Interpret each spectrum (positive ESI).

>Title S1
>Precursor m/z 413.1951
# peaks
157.098 0.16,
163.074 0.18 "C10H11O2+",
173.094 0.26 "C12H13O+",
181.104 0.24,
195.113 0.23,
206.109 0.16 "C16H14+•",
209.132 0.15 "C16H17+",
219.117 0.34 "C17H15+",
221.134 0.47,
225.120 0.21,
234.106 0.36,
235.110 0.28 "C17H15O+",
237.127 0.43 "C17H17O+",
249.124 0.37,
251.138 0.24,
263.140 0.21 "C19H19O+",
265.121 0.29 "C18H17O2+",
267.136 0.19 "C18H19O2+",
277.121 0.34 "C19H17O2+",
278.130 0.22 "C19H18O2+•",
279.142 0.19,
293.152 0.45 "C20H21O2+",
295.130 0.32,
297.145 0.24 "C19H21O3+",
325.144 1.00 "C20H21O4+",
326.147 0.18,
395.293 0.37,
413.192 0.26 "precursor"
END
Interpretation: Best ion formula, uncertain: C24H29O6+. Possibly formed in the source. RT 327 s.

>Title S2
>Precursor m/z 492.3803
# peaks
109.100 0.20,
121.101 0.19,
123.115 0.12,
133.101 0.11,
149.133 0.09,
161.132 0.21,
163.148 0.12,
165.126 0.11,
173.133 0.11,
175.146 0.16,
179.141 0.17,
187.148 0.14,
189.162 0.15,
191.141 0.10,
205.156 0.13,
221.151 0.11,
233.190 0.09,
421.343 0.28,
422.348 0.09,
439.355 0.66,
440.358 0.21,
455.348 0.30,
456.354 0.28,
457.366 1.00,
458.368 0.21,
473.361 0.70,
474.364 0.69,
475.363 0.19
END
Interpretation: Fragments with one fitting formula: 163.148 C12H19+, 109.100 C8H13+. Formula: undetermined. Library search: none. RT 324 s.

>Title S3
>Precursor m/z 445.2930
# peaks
107.084 0.08,
109.101 0.16 "C8H13+",
121.100 0.07,
123.116 0.19 "C9H15+",
133.099 0.42,
147.117 0.15 "C11H15+",
151.111 0.07 "C10H15O+",
159.115 0.07 "C12H15+",
173.130 0.12,
175.111 0.16 "C12H15O+",
191.143 0.29 "C13H19O+",
193.121 0.17 "C12H17O2+",
197.131 0.07 "C15H17+",
199.149 0.07,
215.145 0.12,
217.156 0.17 "C15H21O+",
233.154 0.21 "C15H21O2+",
261.149 0.11 "C16H21O3+",
279.170 0.20,
289.180 0.16 "C18H25O3+",
297.183 0.10 "C20H25O2+",
381.273 0.09,
409.272 0.35 "C27H37O3+",
410.273 0.07,
427.281 1.00 "C27H39O4+",
428.288 0.14,
429.297 0.12,
445.292 0.68 "precursor"
END
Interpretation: Best ion formula, uncertain: C27H41O5+. RT 334 s.
Possible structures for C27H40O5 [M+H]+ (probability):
  CC1COC2(OC3CC4C5CCC6CC(O)CCC6(C)C5CC(=O)C4(C)C3C2C)C(=O)C1 15%
  CC1=C(CCC(C)(O)CO)OC2CC3C4CCC5CC(=O)CCC5(C)C4CC(=O)C3(C)C12 5%
  not listed 80%

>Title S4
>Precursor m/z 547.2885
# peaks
97.062 0.21,
131.084 0.27 "C10H11+",
145.103 0.21,
147.079 0.25 "C10H11O+",
171.116 0.23 "C13H15+",
173.094 0.37,
175.112 0.27 "C12H15O+",
181.098 0.20,
185.098 0.18,
195.119 0.23,
197.092 0.26,
211.111 0.23 "C15H15O+",
223.110 0.23 "C16H15O+",
223.142 0.25,
225.123 0.19,
235.111 0.20 "C17H15O+",
251.142 0.20 "C18H19O+",
253.122 0.41 "C17H17O2+",
265.157 0.22 "C19H21O+",
266.162 0.28,
277.158 0.34 "C20H21O+",
293.149 0.31,
294.161 0.38 "C20H22O2+•",
295.166 0.50,
311.160 0.56,
313.179 0.38 "C20H25O3+",
329.174 0.23 "C20H25O4+",
399.213 1.00 "C24H31O5+"
END
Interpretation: Best ion formula, uncertain: C30H43O9+. This ion alone may not settle the call. RT 321 s.

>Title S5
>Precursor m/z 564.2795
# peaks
173.094 0.11,
219.116 0.04,
221.132 0.09 "C17H17+",
223.109 0.06,
223.146 0.12 "C17H19+",
233.134 0.04,
235.146 0.10 "C18H19+",
237.161 0.05,
247.149 0.09,
249.161 0.04,
251.142 0.17 "C18H19O+",
263.142 0.35 "C19H19O+",
264.144 0.04,
265.156 0.38 "C19H21O+",
275.142 0.10 "C20H19O+",
281.152 0.07 "C19H21O2+",
283.168 0.21 "C19H23O2+",
293.152 1.00 "C20H21O2+",
294.154 0.09,
311.162 0.36 "C20H23O3+",
323.164 0.08 "C21H23O3+",
325.178 0.10 "C21H25O3+",
353.173 0.53 "C22H25O4+",
354.177 0.06,
367.188 0.15 "C23H27O4+",
413.195 0.12 "C24H29O6+",
427.209 0.15 "C25H31O6+",
487.233 0.20 "C27H35O8+"
END
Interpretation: Best ion formula, uncertain: C29H42NO10+. RT 339 s.

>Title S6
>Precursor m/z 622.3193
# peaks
173.094 0.15,
175.095 0.09 "C8H15O4+",
195.117 0.09,
219.113 0.10,
221.129 0.13,
223.149 0.08,
235.109 0.09,
235.145 0.09,
237.124 0.09,
247.144 0.09,
249.125 0.08 "C18H17O+",
251.140 0.13,
263.141 0.49 "C19H19O+",
265.157 0.27 "C19H21O+",
275.140 0.10,
281.150 0.19,
283.166 0.16,
293.151 1.00 "C20H21O2+",
294.155 0.11,
295.132 0.15 "C19H19O3+",
297.146 0.11 "C19H21O3+",
311.162 0.30 "C20H23O3+",
325.141 0.32 "C20H21O4+",
326.149 0.12 "C20H22O4+•",
353.174 0.08 "C22H25O4+",
397.198 0.27 "C24H29O5+",
457.219 0.15 "C26H33O7+",
545.272 0.13 "C30H41O9+"
END
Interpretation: Best ion formula, uncertain: C32H48NO11+. RT 322 s.

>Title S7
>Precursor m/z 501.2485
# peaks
145.064 0.08 "C10H9O+",
159.079 0.08 "C11H11O+",
173.093 0.08,
195.113 0.09,
205.083 0.15,
207.116 0.13 "C16H15+",
219.117 0.12 "C17H15+",
221.131 0.11 "C17H17+",
235.111 0.15 "C17H15O+",
237.127 0.21 "C17H17O+",
247.111 0.14 "C18H15O+",
249.127 0.26 "C18H17O+",
261.123 0.12,
265.120 0.18 "C18H17O2+",
267.138 0.22 "C18H19O2+",
277.123 0.11,
279.136 0.15 "C19H19O2+",
295.131 0.18 "C19H19O3+",
297.148 0.31 "C19H21O3+",
303.196 0.13 "C19H27O3+",
307.134 0.11,
325.141 1.00 "C20H21O4+",
326.143 0.16,
343.152 0.20 "C20H23O5+",
413.193 0.64 "C24H29O6+",
414.195 0.14,
467.307 0.09,
501.242 0.25 "precursor"
END
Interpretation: Best ion formula, uncertain: C28H37O8+. RT 330 s.

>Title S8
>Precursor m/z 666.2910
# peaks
106.030 0.09,
124.038 0.65,
187.075 0.14 "C12H11O2+",
201.090 0.07 "C13H13O2+",
217.101 0.22 "C17H13+",
219.116 0.07 "C17H15+",
235.111 0.31 "C17H15O+",
237.123 0.11,
249.124 0.20,
251.141 0.09 "C18H19O+",
259.111 0.10 "C19H15O+",
261.125 0.17 "C19H17O+",
265.119 0.14,
267.136 0.10 "C18H19O2+",
277.120 0.95 "C19H17O2+",
278.122 0.11,
279.134 0.41,
289.122 0.13 "C20H17O2+",
295.132 0.18 "C19H19O3+",
307.131 1.00 "C20H19O3+",
308.137 0.18,
325.143 0.28 "C20H21O4+",
365.171 0.07,
395.183 0.26 "C24H27O5+",
430.162 0.41 "C26H24NO5+",
518.216 0.13 "C30H32NO7+",
536.224 0.09 "C30H34NO8+",
606.267 0.20 "C34H40NO9+"
END
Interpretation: Best ion formula, uncertain: C36H44NO11+. A better scan would help confirm this. RT 341 s.

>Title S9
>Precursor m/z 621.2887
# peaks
173.096 0.14 "C12H13O+",
207.113 0.12,
219.114 0.17,
221.132 0.20 "C17H17+",
233.131 0.16 "C18H17+",
235.107 0.12,
235.145 0.15,
237.127 0.20 "C17H17O+",
247.113 0.13,
247.146 0.11 "C19H19+",
249.127 0.17 "C18H17O+",
251.142 0.18 "C18H19O+",
261.126 0.13 "C19H17O+",
263.142 0.59 "C19H19O+",
265.117 0.14,
265.156 0.35 "C19H21O+",
267.137 0.17 "C18H19O2+",
277.120 0.16 "C19H17O2+",
281.153 0.16 "C19H21O2+",
283.168 0.16 "C19H23O2+",
293.152 1.00 "C20H21O2+",
295.130 0.29 "C19H19O3+",
297.147 0.31 "C19H21O3+",
311.160 0.28,
325.141 0.79 "C20H21O4+",
353.175 0.14 "C22H25O4+",
397.202 0.29,
413.190 0.20
END
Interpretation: Best ion formula, uncertain: C32H45O12+. RT 321 s.
Possible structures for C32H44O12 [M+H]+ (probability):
  Euphorbiaproliferin C, CC(=O)OC1C2(C)OCC3(C(=O)C=CC(C(C)(C)OC(C)=O)C23)C(OC(C)=O)C2C(OC(=O)C(C)C)C(C)CC21OC(C)=O 4%
  C=C1C(OC(=O)C(C)C)C(OC(C)=O)C(=O)C(C)(C)C=CC(C)C(=O)C2(OC(C)=O)CC(C)C(OC(C)=O)C2C1OC(C)=O 3%
  C=CC1(C)C=C2C(=O)C(=O)C3C(C)(COC(=O)C(C)C)C(OC(C)=O)CC4CC43C2(OC2OC(CO)C(O)C(O)C2O)CC1 (in silico) 3%
  not listed 90%

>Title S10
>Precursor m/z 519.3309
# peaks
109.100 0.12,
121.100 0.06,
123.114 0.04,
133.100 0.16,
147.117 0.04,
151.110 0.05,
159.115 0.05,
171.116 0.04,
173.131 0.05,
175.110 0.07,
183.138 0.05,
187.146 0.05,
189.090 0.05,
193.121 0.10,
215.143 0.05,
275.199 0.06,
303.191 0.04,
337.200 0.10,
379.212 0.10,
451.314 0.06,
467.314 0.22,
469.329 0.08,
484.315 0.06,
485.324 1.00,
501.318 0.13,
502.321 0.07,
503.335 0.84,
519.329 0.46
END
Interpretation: Composition C30H47O7+; not identified further. This ion alone may not settle the call. RT 329 s.

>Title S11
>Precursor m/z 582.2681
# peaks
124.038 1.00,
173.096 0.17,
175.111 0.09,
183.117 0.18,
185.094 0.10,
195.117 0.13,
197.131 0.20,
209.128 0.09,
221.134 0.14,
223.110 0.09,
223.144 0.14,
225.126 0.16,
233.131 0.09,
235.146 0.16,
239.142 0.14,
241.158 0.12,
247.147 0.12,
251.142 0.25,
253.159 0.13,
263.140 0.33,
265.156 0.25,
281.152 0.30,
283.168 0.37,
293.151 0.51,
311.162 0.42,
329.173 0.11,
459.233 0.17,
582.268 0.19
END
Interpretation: Candidate ion formulas, none certain: C27H45NNaO9S+ (score 0.13, explains 100%). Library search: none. RT 342 s.

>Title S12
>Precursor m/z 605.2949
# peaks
107.048 0.09,
173.093 0.22,
221.131 0.12 "C17H17+",
223.111 0.15 "C16H15O+",
223.149 0.11,
235.146 0.24 "C18H19+",
247.149 0.16,
251.138 0.17,
263.141 0.60 "C19H19O+",
264.144 0.08,
265.125 0.08,
265.158 0.40 "C19H21O+",
275.138 0.10,
277.121 0.17 "C19H17O2+",
279.136 0.17 "C19H19O2+",
281.151 0.17,
283.164 0.26,
293.152 1.00 "C20H21O2+",
294.159 0.16 "C20H22O2+•",
295.166 0.10 "C20H23O2+",
307.130 0.15 "C20H19O3+",
311.167 0.22,
313.180 0.10 "C20H25O3+",
323.165 0.10,
353.170 0.18,
381.199 0.10,
399.214 0.10 "C24H31O5+",
441.226 0.15 "C26H33O6+"
END
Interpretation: Best ion formula, uncertain: C32H45O11+. RT 336 s.

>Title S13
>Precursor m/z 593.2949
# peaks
133.063 0.08,
173.095 0.07 "C12H13O+",
175.111 0.29 "C12H15O+",
183.115 0.07,
195.118 0.12,
207.116 0.09 "C16H15+",
209.132 0.09 "C16H17+",
211.112 0.17 "C15H15O+",
223.112 0.10 "C16H15O+",
225.127 0.20 "C16H17O+",
235.110 0.10 "C17H15O+",
241.161 0.07,
245.154 0.17 "C16H21O2+",
253.121 1.00 "C17H17O2+",
254.127 0.08,
263.144 0.08,
265.156 0.24,
271.130 0.09 "C17H19O3+",
283.167 0.51 "C19H23O2+",
284.169 0.07,
293.152 0.19 "C20H21O2+",
311.161 0.22,
313.185 0.10 "C13H29O8+",
327.162 0.09 "C13H27O9+",
343.186 0.12,
367.191 0.11 "C23H27O4+",
371.220 0.10 "C23H31O4+",
455.238 0.11 "C27H35O6+"
END
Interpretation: Best ion formula, uncertain: C31H45O11+. RT 321 s.

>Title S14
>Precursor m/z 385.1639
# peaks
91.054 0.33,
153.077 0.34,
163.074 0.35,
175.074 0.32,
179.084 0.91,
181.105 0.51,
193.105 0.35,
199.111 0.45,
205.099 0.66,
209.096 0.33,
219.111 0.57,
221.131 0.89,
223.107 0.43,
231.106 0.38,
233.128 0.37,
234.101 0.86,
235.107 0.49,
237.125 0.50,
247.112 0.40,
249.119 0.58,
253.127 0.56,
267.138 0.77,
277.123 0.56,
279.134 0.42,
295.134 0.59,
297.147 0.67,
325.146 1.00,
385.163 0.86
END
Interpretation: Neutral losses: C6H12O6 to 205.099. Fragments with one fitting formula: 91.054 C7H7+. Possible markers: 91.054 (benzyl or tropylium). Formula: undetermined. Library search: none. RT 331 s.

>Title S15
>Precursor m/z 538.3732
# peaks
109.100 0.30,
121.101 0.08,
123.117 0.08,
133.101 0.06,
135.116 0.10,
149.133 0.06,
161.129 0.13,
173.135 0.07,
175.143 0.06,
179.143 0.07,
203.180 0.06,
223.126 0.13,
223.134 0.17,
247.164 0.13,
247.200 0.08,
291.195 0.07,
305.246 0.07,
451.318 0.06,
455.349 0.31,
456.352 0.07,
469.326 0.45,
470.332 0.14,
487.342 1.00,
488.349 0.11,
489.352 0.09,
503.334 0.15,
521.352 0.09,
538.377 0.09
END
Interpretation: Best ion formula, uncertain: C30H52NO7+. RT 325 s.

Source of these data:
Sample origin: Euphorbia myrsinites
Instrument: Maxis II q-TOF
Study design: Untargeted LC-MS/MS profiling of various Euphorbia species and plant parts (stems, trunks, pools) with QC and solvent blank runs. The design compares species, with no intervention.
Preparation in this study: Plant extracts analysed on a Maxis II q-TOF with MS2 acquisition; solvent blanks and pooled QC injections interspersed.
Data set: Various plant parts
MassIVE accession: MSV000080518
